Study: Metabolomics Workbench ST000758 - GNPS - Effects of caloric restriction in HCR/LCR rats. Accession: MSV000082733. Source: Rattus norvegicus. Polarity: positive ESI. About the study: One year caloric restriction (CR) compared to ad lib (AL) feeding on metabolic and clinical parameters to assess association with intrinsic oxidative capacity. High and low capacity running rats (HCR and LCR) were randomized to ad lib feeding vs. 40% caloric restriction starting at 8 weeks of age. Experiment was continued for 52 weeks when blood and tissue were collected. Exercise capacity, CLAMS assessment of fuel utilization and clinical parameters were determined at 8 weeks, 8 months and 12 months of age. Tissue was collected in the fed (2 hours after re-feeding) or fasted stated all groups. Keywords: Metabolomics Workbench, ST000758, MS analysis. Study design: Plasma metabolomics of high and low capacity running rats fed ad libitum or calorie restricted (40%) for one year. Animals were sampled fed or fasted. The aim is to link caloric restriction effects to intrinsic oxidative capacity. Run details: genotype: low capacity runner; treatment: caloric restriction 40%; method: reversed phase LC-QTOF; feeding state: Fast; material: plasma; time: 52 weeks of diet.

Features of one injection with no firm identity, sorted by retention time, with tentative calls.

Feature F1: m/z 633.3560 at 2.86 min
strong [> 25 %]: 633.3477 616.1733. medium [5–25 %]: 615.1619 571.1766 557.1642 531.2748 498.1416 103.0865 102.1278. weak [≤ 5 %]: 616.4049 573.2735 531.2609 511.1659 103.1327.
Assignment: Low-mass fragments fit 103.0865 C4H11N2O+, 102.1278 C6H16N+.

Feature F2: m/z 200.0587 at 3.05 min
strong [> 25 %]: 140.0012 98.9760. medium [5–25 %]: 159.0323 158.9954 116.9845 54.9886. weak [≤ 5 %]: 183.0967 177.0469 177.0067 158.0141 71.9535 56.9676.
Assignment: Reads as calcium adduct ion (CaC7H14NO3+). Estimated probability 0.58.

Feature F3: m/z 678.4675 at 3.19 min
strong [> 25 %]: 678.4664 [C35H69NO9P+ (precursor)]. medium [5–25 %]: 618.1795 184.0724 [C5H15NO4P+]. weak [≤ 5 %]: 661.4819 617.1830 559.1715 524.3622 323.2267 124.9985 86.0971.
Assignment: A weak lead: PC 27:1;O, C35H68NO9P, [M+H]+. Estimated probability 0.67.

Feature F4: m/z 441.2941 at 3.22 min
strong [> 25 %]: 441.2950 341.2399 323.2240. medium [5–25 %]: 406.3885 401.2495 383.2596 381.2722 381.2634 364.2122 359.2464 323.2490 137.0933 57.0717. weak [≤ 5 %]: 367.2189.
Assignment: Best ion formula, uncertain: C26H42NaO4+. Another ion of the same compound would help confirm this.

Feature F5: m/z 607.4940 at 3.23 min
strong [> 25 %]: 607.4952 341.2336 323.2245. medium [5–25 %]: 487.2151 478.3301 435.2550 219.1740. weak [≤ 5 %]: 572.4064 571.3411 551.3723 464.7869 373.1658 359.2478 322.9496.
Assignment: Candidate ion formulas, none certain: C37H67O6+ (score 0.17, explains 51%).

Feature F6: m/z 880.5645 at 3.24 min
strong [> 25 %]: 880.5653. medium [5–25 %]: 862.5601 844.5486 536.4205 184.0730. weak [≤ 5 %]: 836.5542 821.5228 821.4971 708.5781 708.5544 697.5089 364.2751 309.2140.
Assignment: Mass differences fit H2O to 862.5601, 2 H2O to 844.5486, C3H9N to 821.4971.

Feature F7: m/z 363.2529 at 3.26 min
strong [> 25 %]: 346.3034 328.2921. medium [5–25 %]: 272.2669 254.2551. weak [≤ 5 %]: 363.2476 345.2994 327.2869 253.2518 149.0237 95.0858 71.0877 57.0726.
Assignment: Best ion formula, uncertain: C22H35O4+. Much of the strong signal is not assigned to this ion.

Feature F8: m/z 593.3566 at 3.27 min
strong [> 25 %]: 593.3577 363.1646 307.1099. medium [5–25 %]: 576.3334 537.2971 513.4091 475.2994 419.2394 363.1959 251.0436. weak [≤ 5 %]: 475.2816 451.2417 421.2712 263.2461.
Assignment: Mass differences fit NH3 to 576.3334, C4H8 to 537.2971.

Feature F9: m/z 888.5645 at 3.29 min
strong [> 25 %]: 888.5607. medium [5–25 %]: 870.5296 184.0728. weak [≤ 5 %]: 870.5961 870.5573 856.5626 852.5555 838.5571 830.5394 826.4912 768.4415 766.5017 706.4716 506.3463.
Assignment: Mass differences fit H2O to 870.5573.

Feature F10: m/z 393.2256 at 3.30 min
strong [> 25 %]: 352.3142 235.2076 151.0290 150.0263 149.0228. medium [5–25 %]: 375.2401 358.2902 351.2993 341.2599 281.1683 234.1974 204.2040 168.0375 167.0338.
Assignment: Best ion formula, uncertain: C22H33O6+.

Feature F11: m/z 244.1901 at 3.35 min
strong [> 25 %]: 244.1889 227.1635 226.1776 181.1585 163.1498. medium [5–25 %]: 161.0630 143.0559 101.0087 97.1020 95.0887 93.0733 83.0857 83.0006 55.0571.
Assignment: Candidate ion formulas, none certain: C13H26NO3+ (score 0.95, explains 42%). If right, neutral C13H25NO3, [M+H]+. Assuming C13H26NO3+: fragment formulas: 227.1635 C13H23O3+, 181.1585 C12H21O+, 163.1498 C12H19+, 97.1020 C7H13+, 83.0857 C6H11+. Mass differences fit NH3 to 227.1635.

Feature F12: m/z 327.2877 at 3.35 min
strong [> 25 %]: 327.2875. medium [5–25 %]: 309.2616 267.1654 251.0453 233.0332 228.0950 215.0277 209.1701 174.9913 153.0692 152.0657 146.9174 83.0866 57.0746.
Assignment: Best ion formula, uncertain: C20H39O3+. A better scan would help confirm this.

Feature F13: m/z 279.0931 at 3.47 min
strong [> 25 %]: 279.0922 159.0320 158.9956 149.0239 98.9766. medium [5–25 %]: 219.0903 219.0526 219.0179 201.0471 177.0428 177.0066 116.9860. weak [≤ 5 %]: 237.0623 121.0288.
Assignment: Composition C18H16OP+; not identified further. Much of the strong signal is not assigned to this ion.

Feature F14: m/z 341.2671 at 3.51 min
strong [> 25 %]: 341.2693 [C20H37O4+ (precursor)] 229.1449 [C12H21O4+ (piece *OC(=O)C=CC(=O)OCC(CC)CCCC)] 117.0189 [C4H5O4+] 99.0086 [C4H3O3+]. medium [5–25 %]: 323.3369 267.2696 [C18H35O+ loss of C2H2O3] 251.0413 229.0409 152.0629 71.0880 57.0743. weak [≤ 5 %]: 281.0296 228.0890 158.9973.
Assignment: Likely Bis(2-ethylhexyl), CCCCC(CC)COC(=O)C=CC(=O)OCC(CC)CCCC (C20H36O4, [M+H]+). Likely class: Fatty Acyls. Estimated probability 0.77.
Candidates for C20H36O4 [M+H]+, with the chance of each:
- Bis(2-ethylhexyl), CCCCC(CC)COC(=O)C=CC(=O)OCC(CC)CCCC: 77%
- something else: 23%

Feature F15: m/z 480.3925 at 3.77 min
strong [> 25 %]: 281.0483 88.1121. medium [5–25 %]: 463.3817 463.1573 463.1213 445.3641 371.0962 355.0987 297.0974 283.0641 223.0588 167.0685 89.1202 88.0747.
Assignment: Low-mass fragments fit 88.1121 C5H14N+, 88.0747 C4H10NO+.

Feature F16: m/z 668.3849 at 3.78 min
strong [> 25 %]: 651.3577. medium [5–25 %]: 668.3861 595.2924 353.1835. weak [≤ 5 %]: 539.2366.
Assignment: Candidate ion formulas, none certain: C31H58NO14+ (score 0.43, explains 82%).

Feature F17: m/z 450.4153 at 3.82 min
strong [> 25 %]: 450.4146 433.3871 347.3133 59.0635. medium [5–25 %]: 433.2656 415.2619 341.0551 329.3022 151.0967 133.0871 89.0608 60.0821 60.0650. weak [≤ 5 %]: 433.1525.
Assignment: Low-mass fragments fit 89.0608 C4H9O2+, 60.0821 C3H10N+.

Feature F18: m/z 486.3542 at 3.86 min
strong [> 25 %]: 486.3571 [C28H49NNaO4+ (precursor)] 285.1826 [C17H26NaO2+] 172.9935 149.0274 88.1125 [C5H14N+]. medium [5–25 %]: 293.9604 109.1056. weak [≤ 5 %]: 59.0624.
Assignment: Best ion formula, uncertain: C28H49NNaO4+. Another ion of the same compound would help confirm this. Estimated probability 0.52.

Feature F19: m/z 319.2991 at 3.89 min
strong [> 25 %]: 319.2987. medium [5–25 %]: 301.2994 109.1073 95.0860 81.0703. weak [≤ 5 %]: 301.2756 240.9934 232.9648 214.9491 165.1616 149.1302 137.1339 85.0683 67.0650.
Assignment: Best ion formula, uncertain: C22H39O+. A better scan would help confirm this.

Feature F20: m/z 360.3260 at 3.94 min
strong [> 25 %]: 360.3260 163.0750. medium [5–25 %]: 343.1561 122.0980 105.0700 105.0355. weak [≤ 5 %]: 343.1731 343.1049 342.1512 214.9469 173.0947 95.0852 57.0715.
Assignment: Composition C24H42NO+; not identified further.

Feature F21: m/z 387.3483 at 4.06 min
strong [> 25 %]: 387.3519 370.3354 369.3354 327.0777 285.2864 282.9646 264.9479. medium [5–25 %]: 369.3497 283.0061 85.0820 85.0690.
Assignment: Best ion formula, uncertain: C23H47O4+. A better scan would help confirm this.

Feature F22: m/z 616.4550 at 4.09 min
strong [> 25 %]: 616.4576 [C37H62NO6+ (precursor)] 557.1620 369.3500 [C27H45+]. medium [5–25 %]: 498.1468. weak [≤ 5 %]: 599.4316 572.2993 257.2330 243.2129 161.1346 147.1179.
Assignment: Best ion formula, uncertain: C37H62NO6+. Another ion of the same compound would help confirm this. Estimated probability 0.73.

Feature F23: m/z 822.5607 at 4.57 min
strong [> 25 %]: 822.5596 [C46H81NO9P+ (precursor)] 804.5504 [C46H79NO8P+ loss of H2O]. medium [5–25 %]: 184.0728 [C5H15NO4P+].
Assignment: Likely the lipid PC 38:6;O (C46H80NO9P, [M+H]+). Estimated probability 0.80.

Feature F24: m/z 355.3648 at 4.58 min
strong [> 25 %]: 338.3415 [C22H44NO+ loss of NH3] 321.3157. medium [5–25 %]: 303.3048 149.1323 [C11H17+] 135.1167 [C10H15+] 97.1020 [C7H13+] 83.0867 [C6H11+] 69.0719. weak [≤ 5 %]: 163.1474 121.1011 [C9H13+] 111.1173 95.0867 [C7H11+] 81.0712 57.0724.
Assignment: Best ion formula, uncertain: C22H47N2O+. Estimated probability 0.81.

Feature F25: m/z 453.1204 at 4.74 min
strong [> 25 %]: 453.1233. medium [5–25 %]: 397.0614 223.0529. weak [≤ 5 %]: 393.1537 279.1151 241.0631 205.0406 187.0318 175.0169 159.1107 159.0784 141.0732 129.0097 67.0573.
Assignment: Candidate ion formulas, none certain: C22H21N4O5S+ (score 0.13, explains 80%). Mass differences fit C4H8 to 397.0614.

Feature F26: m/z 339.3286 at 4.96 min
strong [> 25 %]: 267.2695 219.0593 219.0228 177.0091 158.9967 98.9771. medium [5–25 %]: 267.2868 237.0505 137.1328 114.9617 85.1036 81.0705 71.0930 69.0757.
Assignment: Low-mass fragments fit 137.1328 C10H17+, 81.0705 C6H9+.

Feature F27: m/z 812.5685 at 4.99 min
strong [> 25 %]: 812.5777 [C45H83NO9P+ (precursor)] 794.5692 [C45H81NO8P+ loss of H2O]. medium [5–25 %]: 184.0731 [C5H15NO4P+].
Assignment: Best ion formula, uncertain: C45H83NO9P+.

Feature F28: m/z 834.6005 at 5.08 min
strong [> 25 %]: 816.5706 184.0735 [C5H15NO4P+]. weak [≤ 5 %]: 775.5200 775.4819 651.4960.
Assignment: Likely the lipid PC 40:6 (C48H84NO8P, [M+H]+). Estimated probability 0.81.

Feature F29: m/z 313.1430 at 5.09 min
strong [> 25 %]: 313.1458 [C19H21O4+ (precursor)] 149.0229 [C8H5O3+] 91.0546 [C7H7+]. medium [5–25 %]: 296.2039 295.2258 205.0871 [C12H13O3+]. weak [≤ 5 %]: 257.1156.
Assignment: [M+H]+ of C19H20O4; probably Benzyl butyl phthalate, CCCCOC(=O)c1ccccc1C(=O)OCc1ccccc1 or a near isomer. Estimated probability 0.80.
Candidates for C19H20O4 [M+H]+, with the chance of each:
- Benzyl butyl phthalate, CCCCOC(=O)c1ccccc1C(=O)OCc1ccccc1: 44%
- something else: 56%
